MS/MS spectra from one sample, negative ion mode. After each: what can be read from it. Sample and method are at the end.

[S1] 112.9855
MAJOR: [68.9955 [CF3- loss of CO2]]
ID: [M-H]- of C2HF3O2; a weak lead is Trifluoroacetic acid, O=C(O)C(F)(F)F or something close to it. Class: Carboxylic acids and derivatives. Estimated probability 0.51. RT = 13.1 min Energy setting: 35.
Structure candidates for C2HF3O2 [M-H]-, most likely first: 0.48 Trifluoroacetic acid, O=C(O)C(F)(F)F | 0.52 other

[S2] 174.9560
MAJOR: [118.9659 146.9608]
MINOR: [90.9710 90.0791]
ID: Likely calcium adduct ion: CaC3H3O6-. Estimated probability 0.89. RT = 13.1 min Energy setting: 35.

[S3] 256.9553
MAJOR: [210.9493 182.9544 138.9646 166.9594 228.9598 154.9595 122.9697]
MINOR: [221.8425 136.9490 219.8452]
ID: Reads as inorganic or metal-containing ion. Estimated probability 0.80. RT = 13.1 min Energy setting: 35.

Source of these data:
Organism: Vibrio cholerae
Acquired on: Thermo Fusion Orbitrap
Material: bacterial cells
Strain: N16961 background
Method: rp neg
Sample: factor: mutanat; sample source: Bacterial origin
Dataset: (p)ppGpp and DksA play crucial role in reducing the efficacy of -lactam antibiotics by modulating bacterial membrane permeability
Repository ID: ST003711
